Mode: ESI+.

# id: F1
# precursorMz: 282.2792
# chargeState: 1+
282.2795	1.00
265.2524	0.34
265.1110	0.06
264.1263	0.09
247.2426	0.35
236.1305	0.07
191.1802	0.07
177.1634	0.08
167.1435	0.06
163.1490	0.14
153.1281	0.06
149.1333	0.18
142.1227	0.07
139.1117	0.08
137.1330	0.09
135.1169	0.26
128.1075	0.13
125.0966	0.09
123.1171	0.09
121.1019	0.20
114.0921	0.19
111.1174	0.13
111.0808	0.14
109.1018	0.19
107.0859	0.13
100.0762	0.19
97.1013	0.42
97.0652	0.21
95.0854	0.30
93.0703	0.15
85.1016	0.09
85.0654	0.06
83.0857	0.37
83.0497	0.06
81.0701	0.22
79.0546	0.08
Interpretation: Ion C18H36NO+, likely [M+H]+ of C18H35NO; structure open. Estimated probability 0.75. Retention 0.1 min.
Peaks:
- 79.0546 = C6H7+
- 81.0701 = C6H9+
- 83.0497 = C5H7O+
- 83.0857 = C6H11+
- 85.0654 = C5H9O+
- 85.1016 = C6H13+
- 93.0703 = C7H9+
- 95.0854 = C7H11+
- 97.0652 = C6H9O+
- 97.1013 = C7H13+
- 100.0762 = C5H10NO+
- 107.0859 = C8H11+
- 109.1018 = C8H13+
- 111.0808 = C7H11O+
- 111.1174 = C8H15+
- 114.0921 = C6H12NO+
- 121.1019 = C9H13+
- 123.1171 = C9H15+
- 125.0966 = C8H13O+
- 128.1075 = C7H14NO+
- 135.1169 = C10H15+
- 137.1330 = C10H17+
- 139.1117 = C9H15O+
- 142.1227 = C8H16NO+
- 149.1333 = C11H17+
- 153.1281 = C10H17O+
- 167.1435 = C11H19O+
- 247.2426 = C18H31+ (loss of H2O + NH3)
- 265.2524 = C18H33O+ (loss of NH3)
- 282.2795 = precursor

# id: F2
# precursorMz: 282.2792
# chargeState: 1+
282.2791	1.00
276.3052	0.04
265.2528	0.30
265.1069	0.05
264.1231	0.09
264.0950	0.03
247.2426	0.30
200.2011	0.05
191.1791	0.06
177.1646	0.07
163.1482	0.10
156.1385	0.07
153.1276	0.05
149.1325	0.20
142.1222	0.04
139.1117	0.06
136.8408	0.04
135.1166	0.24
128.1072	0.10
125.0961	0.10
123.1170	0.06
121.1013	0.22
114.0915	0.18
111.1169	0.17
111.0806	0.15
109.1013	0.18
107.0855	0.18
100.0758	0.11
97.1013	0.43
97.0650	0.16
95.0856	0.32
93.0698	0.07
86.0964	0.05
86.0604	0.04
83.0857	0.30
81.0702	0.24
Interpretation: Tentatively the lipid FA 18:1 amide (C18H35NO, [M+H]+). Estimated probability 0.63. Retention 0.4 min.
Peaks:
- 81.0702 = C6H9+
- 83.0857 = C6H11+
- 86.0604 = C4H8NO+
- 86.0964 = C5H12N+
- 93.0698 = C7H9+
- 95.0856 = C7H11+
- 97.0650 = C6H9O+
- 97.1013 = C7H13+
- 100.0758 = C5H10NO+
- 107.0855 = C8H11+
- 109.1013 = C8H13+
- 111.0806 = C7H11O+
- 111.1169 = C8H15+
- 114.0915 = C6H12NO+
- 121.1013 = C9H13+
- 123.1170 = C9H15+
- 125.0961 = C8H13O+
- 128.1072 = C7H14NO+
- 135.1166 = C10H15+
- 139.1117 = C9H15O+
- 142.1222 = C8H16NO+
- 149.1325 = C11H17+
- 153.1276 = C10H17O+
- 156.1385 = C9H18NO+
- 200.2011 = C12H26NO+ (loss of C6H10)
- 247.2426 = C18H31+ (loss of H2O + NH3)
- 265.2528 = C18H33O+ (loss of NH3)
- 282.2791 = precursor

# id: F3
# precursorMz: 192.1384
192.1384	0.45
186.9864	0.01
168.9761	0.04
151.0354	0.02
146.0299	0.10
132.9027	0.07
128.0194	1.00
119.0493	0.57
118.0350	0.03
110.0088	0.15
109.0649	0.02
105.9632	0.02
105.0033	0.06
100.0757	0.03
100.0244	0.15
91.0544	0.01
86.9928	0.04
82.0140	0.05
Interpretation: The ion is C12H18NO+. Some main peaks are unassigned, so the spectrum may be mixed. Retention 0.5 min.

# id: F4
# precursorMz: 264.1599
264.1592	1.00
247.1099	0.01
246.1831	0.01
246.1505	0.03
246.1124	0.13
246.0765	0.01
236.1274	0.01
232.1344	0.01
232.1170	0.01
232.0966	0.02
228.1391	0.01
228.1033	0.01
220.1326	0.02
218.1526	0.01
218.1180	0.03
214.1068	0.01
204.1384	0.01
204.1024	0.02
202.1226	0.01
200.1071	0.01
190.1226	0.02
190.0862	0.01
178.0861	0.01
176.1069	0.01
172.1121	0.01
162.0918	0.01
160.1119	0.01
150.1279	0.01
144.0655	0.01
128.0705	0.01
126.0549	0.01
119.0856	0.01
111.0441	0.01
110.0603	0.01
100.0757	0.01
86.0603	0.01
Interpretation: The ion is C15H22NO3+. Retention 0.7 min.

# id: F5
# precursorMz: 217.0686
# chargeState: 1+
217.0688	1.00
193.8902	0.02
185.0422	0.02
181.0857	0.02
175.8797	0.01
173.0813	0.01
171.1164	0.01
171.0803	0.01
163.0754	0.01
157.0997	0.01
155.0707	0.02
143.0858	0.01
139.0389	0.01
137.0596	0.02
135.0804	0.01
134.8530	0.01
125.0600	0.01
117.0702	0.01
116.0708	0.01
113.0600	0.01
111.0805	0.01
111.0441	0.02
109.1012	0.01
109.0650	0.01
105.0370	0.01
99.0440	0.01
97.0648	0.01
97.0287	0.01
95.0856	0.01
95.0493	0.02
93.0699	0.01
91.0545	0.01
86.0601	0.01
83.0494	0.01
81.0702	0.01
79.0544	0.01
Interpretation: Ion formula probably C7H14NaO6+. This scan alone may not settle the call. Retention 0.8 min.

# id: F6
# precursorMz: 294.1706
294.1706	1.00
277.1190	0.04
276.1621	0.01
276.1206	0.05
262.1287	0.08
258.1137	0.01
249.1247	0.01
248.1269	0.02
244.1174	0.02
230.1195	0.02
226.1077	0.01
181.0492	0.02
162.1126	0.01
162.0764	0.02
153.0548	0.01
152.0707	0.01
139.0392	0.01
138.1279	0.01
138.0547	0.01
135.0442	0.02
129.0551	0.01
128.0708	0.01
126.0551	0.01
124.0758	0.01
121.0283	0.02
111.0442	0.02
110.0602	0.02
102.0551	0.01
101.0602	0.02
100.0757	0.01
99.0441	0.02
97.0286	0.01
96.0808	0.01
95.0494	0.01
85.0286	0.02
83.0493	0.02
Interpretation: Ion formula probably C16H24NO4+. Estimated probability 0.67. Retention 0.8 min.
Peaks:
- 83.0493 = C5H7O+
- 85.0286 = C4H5O2+
- 95.0494 = C6H7O+
- 96.0808 = C6H10N+
- 97.0286 = C5H5O2+
- 99.0441 = C5H7O2+
- 100.0757 = C5H10NO+
- 101.0602 = C5H9O2+
- 102.0551 = C4H8NO2+
- 110.0602 = C6H8NO+
- 111.0442 = C6H7O2+
- 121.0283 = C7H5O2+
- 124.0758 = C7H10NO+
- 126.0551 = C6H8NO2+
- 128.0708 = C6H10NO2+
- 129.0551 = C6H9O3+
- 135.0442 = C8H7O2+
- 138.0547 = C7H8NO2+
- 138.1279 = C9H16N+
- 139.0392 = C7H7O3+
- 152.0707 = C8H10NO2+
- 153.0548 = C8H9O3+
- 162.0764 = C6H12NO4+
- 162.1126 = C7H16NO3+
- 181.0492 = C9H9O4+
- 226.1077 = C11H16NO4+ (loss of C5H8)
- 294.1706 = precursor

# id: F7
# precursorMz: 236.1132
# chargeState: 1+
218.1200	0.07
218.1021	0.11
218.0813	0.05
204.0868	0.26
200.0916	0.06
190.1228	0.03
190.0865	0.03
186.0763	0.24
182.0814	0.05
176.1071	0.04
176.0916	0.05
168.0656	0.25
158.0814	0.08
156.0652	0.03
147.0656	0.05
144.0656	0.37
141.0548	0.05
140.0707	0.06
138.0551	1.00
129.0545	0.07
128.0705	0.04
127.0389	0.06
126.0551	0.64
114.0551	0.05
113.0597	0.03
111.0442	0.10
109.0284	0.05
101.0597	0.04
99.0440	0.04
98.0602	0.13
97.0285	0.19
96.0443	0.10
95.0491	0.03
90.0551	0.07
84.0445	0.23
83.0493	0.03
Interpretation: [M+H]+ of C9H17NO6; probably Methyl 2-acetamido-2-deoxy-glucopyranoside, COC1OC(CO)C(O)C(O)C1NC(C)=O or a near isomer. Estimated probability 0.77. Retention 0.8 min.
Peaks:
- 84.0445 = C4H6NO+
- 90.0551 = C3H8NO2+
- 96.0443 = C5H6NO+
- 97.0285 = C5H5O2+
- 98.0602 = C5H8NO+
- 101.0597 = C5H9O2+
- 109.0284 = C6H5O2+
- 111.0442 = C6H7O2+
- 114.0551 = C5H8NO2+
- 126.0551 = C6H8NO2+
- 127.0389 = C6H7O3+
- 129.0545 = C6H9O3+
- 138.0551 = C7H8NO2+ (loss of C2H10O4)
- 140.0707 = C7H10NO2+ (loss of C2H8O4)
- 141.0548 = C7H9O3+ (loss of C2H9NO3)
- 144.0656 = C6H10NO3+ (loss of C3H8O3)
- 147.0656 = C6H11O4+ (loss of C3H7NO2)
- 158.0814 = C7H12NO3+ (loss of C2H6O3)
- 168.0656 = C8H10NO3+ (loss of CH8O3)
- 176.0916 = C7H14NO4+ (loss of C2H4O2)
- 182.0814 = C9H12NO3+ (loss of 3 H2O)
- 186.0763 = C8H12NO4+ (loss of CH6O2)
- 200.0916 = C9H14NO4+ (loss of 2 H2O)
- 204.0868 = C8H14NO5+ (loss of CH4O)
- 218.1021 = C9H16NO5+ (loss of H2O)

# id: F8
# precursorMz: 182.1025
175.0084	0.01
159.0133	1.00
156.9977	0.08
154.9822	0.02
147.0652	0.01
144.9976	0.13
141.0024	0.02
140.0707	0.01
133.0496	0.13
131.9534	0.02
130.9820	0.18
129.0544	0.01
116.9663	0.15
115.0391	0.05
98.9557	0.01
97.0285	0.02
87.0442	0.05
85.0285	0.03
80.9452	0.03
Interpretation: Ion C6H16NO5+, likely [M+NH4]+ of C6H12O5; structure open. Some main peaks are unassigned, so the spectrum may be mixed. Retention 0.8 min.

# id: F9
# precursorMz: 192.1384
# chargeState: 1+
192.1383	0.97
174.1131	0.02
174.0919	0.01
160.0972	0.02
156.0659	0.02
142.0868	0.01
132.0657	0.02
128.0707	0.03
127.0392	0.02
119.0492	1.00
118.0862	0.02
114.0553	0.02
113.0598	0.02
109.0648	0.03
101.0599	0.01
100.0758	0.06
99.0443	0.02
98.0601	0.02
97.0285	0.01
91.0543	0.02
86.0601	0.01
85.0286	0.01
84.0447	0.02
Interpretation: The ion is C12H18NO+. Likely class: Benzene and substituted derivatives. This scan alone may not settle the call. Estimated probability 0.98. Retention 0.9 min.
Peaks:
- 100.0758 = C5H10NO+ (loss of C7H8)
- 119.0492 = C8H7O+ (loss of C4H11N)
- 192.1383 = precursor

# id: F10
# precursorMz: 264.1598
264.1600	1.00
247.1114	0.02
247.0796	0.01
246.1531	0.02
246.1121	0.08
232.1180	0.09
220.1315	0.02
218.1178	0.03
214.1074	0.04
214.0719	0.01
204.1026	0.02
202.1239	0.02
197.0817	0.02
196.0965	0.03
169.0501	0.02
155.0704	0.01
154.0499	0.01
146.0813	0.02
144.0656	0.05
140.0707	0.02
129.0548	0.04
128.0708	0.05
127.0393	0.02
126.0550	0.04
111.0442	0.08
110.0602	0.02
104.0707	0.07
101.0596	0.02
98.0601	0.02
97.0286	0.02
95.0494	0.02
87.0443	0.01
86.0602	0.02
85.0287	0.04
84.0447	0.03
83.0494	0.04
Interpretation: The ion is C15H22NO3+. Estimated probability 1.00. Retention 1.1 min.
Peaks:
- 83.0494 = C5H7O+
- 84.0447 = C4H6NO+
- 85.0287 = C4H5O2+
- 86.0602 = C4H8NO+
- 87.0443 = C4H7O2+
- 95.0494 = C6H7O+
- 97.0286 = C5H5O2+
- 98.0601 = C5H8NO+
- 101.0596 = C5H9O2+
- 104.0707 = C4H10NO2+
- 110.0602 = C6H8NO+
- 111.0442 = C6H7O2+
- 126.0550 = C6H8NO2+
- 127.0393 = C6H7O3+
- 128.0708 = C6H10NO2+
- 129.0548 = C6H9O3+
- 140.0707 = C7H10NO2+
- 144.0656 = C6H10NO3+
- 146.0813 = C6H12NO3+
- 154.0499 = C7H8NO3+
- 155.0704 = C8H11O3+
- 196.0965 = C10H14NO3+ (loss of C5H8)
- 204.1026 = C12H14NO2+ (loss of C3H8O)
- 218.1178 = C13H16NO2+ (loss of C2H6O)
- 264.1600 = precursor

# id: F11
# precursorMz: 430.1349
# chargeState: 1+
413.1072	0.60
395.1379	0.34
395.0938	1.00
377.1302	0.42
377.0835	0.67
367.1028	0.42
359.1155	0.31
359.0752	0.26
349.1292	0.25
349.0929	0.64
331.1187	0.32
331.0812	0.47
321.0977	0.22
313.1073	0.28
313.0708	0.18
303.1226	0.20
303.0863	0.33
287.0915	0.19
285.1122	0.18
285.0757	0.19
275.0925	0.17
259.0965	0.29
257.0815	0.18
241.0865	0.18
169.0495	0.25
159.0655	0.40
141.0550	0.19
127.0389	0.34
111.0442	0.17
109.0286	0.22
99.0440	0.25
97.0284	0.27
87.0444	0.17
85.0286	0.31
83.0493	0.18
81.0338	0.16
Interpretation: Ion C18H24NO11+, likely [M+NH4]+ of C18H20O11; structure open. Estimated probability 0.96. Retention 1.1 min.
Peaks:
- 81.0338 = C5H5O+
- 83.0493 = C5H7O+
- 85.0286 = C4H5O2+
- 87.0444 = C4H7O2+
- 97.0284 = C5H5O2+
- 99.0440 = C5H7O2+
- 109.0286 = C6H5O2+
- 111.0442 = C6H7O2+
- 127.0389 = C6H7O3+
- 141.0550 = C7H9O3+
- 159.0655 = C7H11O4+
- 169.0495 = C8H9O4+
- 241.0865 = C15H13O3+
- 257.0815 = C15H13O4+
- 259.0965 = C15H15O4+
- 275.0925 = C15H15O5+
- 285.0757 = C16H13O5+
- 285.1122 = C17H17O4+
- 287.0915 = C16H15O5+
- 303.0863 = C16H15O6+
- 303.1226 = C17H19O5+
- 313.0708 = C17H13O6+
- 321.0977 = C16H17O7+
- 331.0812 = C17H15O7+ (loss of CH9NO4)
- 349.0929 = C17H17O8+ (loss of CH7NO3)
- 367.1028 = C17H19O9+ (loss of CH5NO2)
- 413.1072 = C18H21O11+ (loss of NH3)

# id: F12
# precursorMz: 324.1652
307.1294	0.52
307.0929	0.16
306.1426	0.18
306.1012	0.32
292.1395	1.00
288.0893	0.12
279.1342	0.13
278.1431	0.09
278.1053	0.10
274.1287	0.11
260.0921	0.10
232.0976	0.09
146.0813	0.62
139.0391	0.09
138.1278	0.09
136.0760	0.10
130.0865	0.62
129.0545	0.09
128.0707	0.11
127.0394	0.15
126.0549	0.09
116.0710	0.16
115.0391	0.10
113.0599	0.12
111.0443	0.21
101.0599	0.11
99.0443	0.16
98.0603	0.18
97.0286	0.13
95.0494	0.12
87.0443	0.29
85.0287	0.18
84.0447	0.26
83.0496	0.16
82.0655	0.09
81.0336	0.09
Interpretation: Ion formula probably C13H26NO8+. Estimated probability 0.69. Retention 1.2 min.
Peaks:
- 81.0336 = C5H5O+
- 82.0655 = C5H8N+
- 83.0496 = C5H7O+
- 84.0447 = C4H6NO+
- 85.0287 = C4H5O2+
- 87.0443 = C4H7O2+
- 95.0494 = C6H7O+
- 97.0286 = C5H5O2+
- 98.0603 = C5H8NO+
- 99.0443 = C5H7O2+
- 101.0599 = C5H9O2+
- 111.0443 = C6H7O2+
- 113.0599 = C6H9O2+
- 115.0391 = C5H7O3+
- 116.0710 = C5H10NO2+
- 126.0549 = C6H8NO2+
- 127.0394 = C6H7O3+
- 128.0707 = C6H10NO2+
- 129.0545 = C6H9O3+
- 130.0865 = C6H12NO2+
- 136.0760 = C8H10NO+
- 138.1278 = C9H16N+
- 139.0391 = C7H7O3+
- 146.0813 = C6H12NO3+
- 274.1287 = C12H20NO6+ (loss of CH6O2)
- 292.1395 = C12H22NO7+ (loss of CH4O)

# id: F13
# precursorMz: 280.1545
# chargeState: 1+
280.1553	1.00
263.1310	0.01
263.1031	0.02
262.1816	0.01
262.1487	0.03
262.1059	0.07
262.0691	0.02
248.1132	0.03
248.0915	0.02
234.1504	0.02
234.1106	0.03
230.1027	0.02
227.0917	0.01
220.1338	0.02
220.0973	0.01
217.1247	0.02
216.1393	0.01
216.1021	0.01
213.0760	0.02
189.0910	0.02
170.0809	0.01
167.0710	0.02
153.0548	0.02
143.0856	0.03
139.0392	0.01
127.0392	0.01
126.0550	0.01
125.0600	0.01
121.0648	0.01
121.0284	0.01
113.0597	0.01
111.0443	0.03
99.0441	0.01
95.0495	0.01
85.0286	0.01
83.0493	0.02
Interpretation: Ion formula probably C15H22NO4+. Estimated probability 0.77. Retention 1.3 min.
Peaks:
- 83.0493 = C5H7O+
- 85.0286 = C4H5O2+
- 95.0495 = C6H7O+
- 99.0441 = C5H7O2+
- 111.0443 = C6H7O2+
- 113.0597 = C6H9O2+
- 121.0284 = C7H5O2+
- 121.0648 = C8H9O+
- 125.0600 = C7H9O2+
- 126.0550 = C6H8NO2+
- 127.0392 = C6H7O3+
- 139.0392 = C7H7O3+
- 143.0856 = C11H11+
- 153.0548 = C8H9O3+
- 167.0710 = C9H11O3+
- 170.0809 = C8H12NO3+
- 189.0910 = C12H13O2+ (loss of C3H9NO2)
- 216.1021 = C13H14NO2+ (loss of C2H8O2)
- 216.1393 = C14H18NO+ (loss of CH2O2 + H2O)
- 220.0973 = C12H14NO3+ (loss of C3H8O)
- 220.1338 = C13H18NO2+ (loss of C2H4O2)
- 280.1553 = precursor

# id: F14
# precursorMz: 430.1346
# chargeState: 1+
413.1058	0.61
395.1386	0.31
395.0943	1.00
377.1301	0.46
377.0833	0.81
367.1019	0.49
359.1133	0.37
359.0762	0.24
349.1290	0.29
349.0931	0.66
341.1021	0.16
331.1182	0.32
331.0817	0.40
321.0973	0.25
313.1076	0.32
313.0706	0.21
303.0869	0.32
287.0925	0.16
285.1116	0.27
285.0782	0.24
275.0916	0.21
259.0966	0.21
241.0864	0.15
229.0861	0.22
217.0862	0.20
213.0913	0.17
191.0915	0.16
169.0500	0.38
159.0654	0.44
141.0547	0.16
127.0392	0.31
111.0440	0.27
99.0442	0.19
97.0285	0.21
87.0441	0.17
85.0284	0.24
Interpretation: Ion C18H24NO11+, likely [M+NH4]+ of C18H20O11; structure open. Estimated probability 0.97. Retention 1.3 min.
Peaks:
- 85.0284 = C4H5O2+
- 87.0441 = C4H7O2+
- 97.0285 = C5H5O2+
- 99.0442 = C5H7O2+
- 111.0440 = C6H7O2+
- 127.0392 = C6H7O3+
- 141.0547 = C7H9O3+
- 159.0654 = C7H11O4+
- 169.0500 = C8H9O4+
- 191.0915 = C8H15O5+
- 213.0913 = C14H13O2+
- 217.0862 = C13H13O3+
- 229.0861 = C14H13O3+
- 241.0864 = C15H13O3+
- 259.0966 = C15H15O4+
- 275.0916 = C15H15O5+
- 285.1116 = C17H17O4+
- 287.0925 = C16H15O5+
- 303.0869 = C16H15O6+
- 313.0706 = C17H13O6+
- 321.0973 = C16H17O7+
- 331.0817 = C17H15O7+ (loss of CH9NO4)
- 349.0931 = C17H17O8+ (loss of CH7NO3)
- 359.0762 = C18H15O8+ (loss of H9NO3)
- 367.1019 = C17H19O9+ (loss of CH5NO2)

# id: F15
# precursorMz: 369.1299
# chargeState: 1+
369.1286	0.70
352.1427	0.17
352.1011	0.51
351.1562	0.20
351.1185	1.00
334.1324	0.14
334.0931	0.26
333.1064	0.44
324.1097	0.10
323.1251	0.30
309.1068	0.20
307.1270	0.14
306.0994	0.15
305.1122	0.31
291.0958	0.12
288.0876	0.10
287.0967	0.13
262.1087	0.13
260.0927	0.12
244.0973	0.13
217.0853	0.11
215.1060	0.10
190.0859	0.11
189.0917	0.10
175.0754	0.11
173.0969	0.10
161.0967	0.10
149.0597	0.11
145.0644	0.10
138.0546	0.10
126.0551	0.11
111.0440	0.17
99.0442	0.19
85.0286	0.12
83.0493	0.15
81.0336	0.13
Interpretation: Ion C16H21N2O8+, likely [M+H]+ of C16H20N2O8; structure open. This scan alone may not settle the call. Estimated probability 0.81. Retention 1.3 min.
Peaks:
- 81.0336 = C5H5O+
- 83.0493 = C5H7O+
- 85.0286 = C4H5O2+
- 99.0442 = C5H7O2+
- 111.0440 = C6H7O2+
- 126.0551 = C6H8NO2+
- 138.0546 = C7H8NO2+
- 145.0644 = C10H9O+
- 149.0597 = C9H9O2+
- 161.0967 = C11H13O+
- 173.0969 = C12H13O+
- 175.0754 = C11H11O2+
- 189.0917 = C12H13O2+
- 190.0859 = C11H12NO2+
- 215.1060 = C14H15O2+
- 217.0853 = C13H13O3+
- 244.0973 = C14H14NO3+
- 260.0927 = C14H14NO4+
- 288.0876 = C15H14NO5+ (loss of CH7NO3)
- 291.0958 = C11H17NO8+•
- 323.1251 = C15H19N2O6+ (loss of CH2O2)
- 334.0931 = C16H16NO7+ (loss of H2O + NH3)
- 351.1185 = C16H19N2O7+ (loss of H2O)
- 369.1286 = precursor

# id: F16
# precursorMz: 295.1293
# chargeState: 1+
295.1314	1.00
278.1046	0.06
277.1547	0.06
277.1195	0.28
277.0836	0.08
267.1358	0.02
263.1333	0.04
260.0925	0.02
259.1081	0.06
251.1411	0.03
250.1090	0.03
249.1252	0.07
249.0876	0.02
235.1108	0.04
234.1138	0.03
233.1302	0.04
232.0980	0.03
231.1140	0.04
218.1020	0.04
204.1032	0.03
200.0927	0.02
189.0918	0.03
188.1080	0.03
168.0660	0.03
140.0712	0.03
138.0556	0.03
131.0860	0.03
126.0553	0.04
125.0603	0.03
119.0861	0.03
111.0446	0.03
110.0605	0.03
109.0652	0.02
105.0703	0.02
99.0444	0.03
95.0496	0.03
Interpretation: Mass differences fit H2O to 277.1195, 2 H2O to 259.1081, CH2O2 + H2O to 231.1140. Candidate ion formulas, none certain: C14H19N2O5+ 0.91. If right, neutral C14H18N2O5, [M+H]+. If C14H19N2O5+: fragment formulas: 277.1195 C14H17N2O4+, 260.0925 C14H14NO4+, 259.1081 C14H15N2O3+, 249.0876 C12H13N2O4+, 232.0980 C13H14NO3+, 231.1140 C13H15N2O2+, 218.1020 C9H16NO5+, 200.0927 C9H14NO4+, 189.0918 C12H13O2+, 188.1080 C12H14NO+, 168.0660 C8H10NO3+, 140.0712 C7H10NO2+, 138.0556 C7H8NO2+, 131.0860 C10H11+, 126.0553 C6H8NO2+, 125.0603 C7H9O2+, 119.0861 C9H11+, 111.0446 C6H7O2+, 110.0605 C6H8NO+, 109.0652 C7H9O+, 105.0703 C8H9+, 99.0444 C5H7O2+, 95.0496 C6H7O+. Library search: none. Retention 1.3 min.

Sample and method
Source given for the study: environmental samples
MS platform: Q Exactive
Study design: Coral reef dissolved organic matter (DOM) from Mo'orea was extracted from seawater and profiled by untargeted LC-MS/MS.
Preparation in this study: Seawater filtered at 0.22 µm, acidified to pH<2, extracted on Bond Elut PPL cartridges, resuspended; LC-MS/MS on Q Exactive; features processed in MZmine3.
Material: seawater DOM (PPL extract)
Setting: coral reef, Mo'orea
Method: Q Exactive LC-MS/MS, PPL extract
Data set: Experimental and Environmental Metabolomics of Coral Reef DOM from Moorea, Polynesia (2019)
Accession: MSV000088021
